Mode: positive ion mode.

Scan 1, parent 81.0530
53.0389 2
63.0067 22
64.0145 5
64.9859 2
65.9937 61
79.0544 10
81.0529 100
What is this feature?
Tentative composition C5H6N+. The selected precursor is its M+1 isotope peak. tR 1064 s.

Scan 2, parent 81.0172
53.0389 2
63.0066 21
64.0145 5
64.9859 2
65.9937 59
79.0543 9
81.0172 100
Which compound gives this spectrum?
Precursor loses H2O to 63.0066. No formula scored well. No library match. tR 1064 s.

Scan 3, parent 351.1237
95.0856 9 C7H11+
109.1012 9
253.1567 16
305.1189 15 C20H17O3+ (loss of CH2O2)
305.1902 10
333.0913 13
333.1129 100 C21H17O4+ (loss of H2O)
333.1494 9
333.1864 8
351.1232 25 C21H19O5+ (precursor)
Identity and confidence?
Tentative composition C21H19O5+. A better scan would help confirm this. tR 1065 s.

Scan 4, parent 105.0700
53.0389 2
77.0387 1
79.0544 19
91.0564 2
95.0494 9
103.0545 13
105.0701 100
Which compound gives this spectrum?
The ion is C8H9+. tR 1065 s.

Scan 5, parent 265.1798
95.0857 15 C7H11+
109.1014 12 C8H13+
205.1226 15 C13H17O2+ (loss of C3H8O)
205.1590 25 C14H21O+ (loss of C2H4O2)
219.1172 14
219.1749 18 C15H23O+ (loss of CH2O2)
229.1589 12 C16H21O+ (loss of 2 H2O)
233.0794 40
247.1694 36 C16H23O2+ (loss of H2O)
265.1795 100 C16H25O3+ (precursor)
What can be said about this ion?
The ion is C16H25O3+. tR 1068 s.

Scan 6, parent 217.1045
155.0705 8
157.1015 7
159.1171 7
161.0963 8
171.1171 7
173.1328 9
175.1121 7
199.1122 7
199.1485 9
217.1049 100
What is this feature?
Fragments with one fitting formula: 171.1171 C13H15+, 159.1171 C12H15+, 157.1015 C12H13+. No formula scored well. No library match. tR 1068 s.

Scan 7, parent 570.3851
57.0338 5 C3H5O+
59.0494 89 C3H7O+
85.0648 2
87.0442 2
97.0651 3
103.0756 22 C5H11O2+
115.0756 17 C6H11O2+
117.0912 8 C6H13O2+
131.0705 100 C6H11O3+
175.1328 2
What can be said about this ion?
Tentative composition C27H56NO11+. tR 1070 s.

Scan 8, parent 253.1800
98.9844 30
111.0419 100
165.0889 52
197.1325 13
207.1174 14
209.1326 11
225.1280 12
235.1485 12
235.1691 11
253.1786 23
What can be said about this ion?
Tentative composition C15H25O3+. tR 1072 s.

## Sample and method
Acquired on: Q Exactive HF
This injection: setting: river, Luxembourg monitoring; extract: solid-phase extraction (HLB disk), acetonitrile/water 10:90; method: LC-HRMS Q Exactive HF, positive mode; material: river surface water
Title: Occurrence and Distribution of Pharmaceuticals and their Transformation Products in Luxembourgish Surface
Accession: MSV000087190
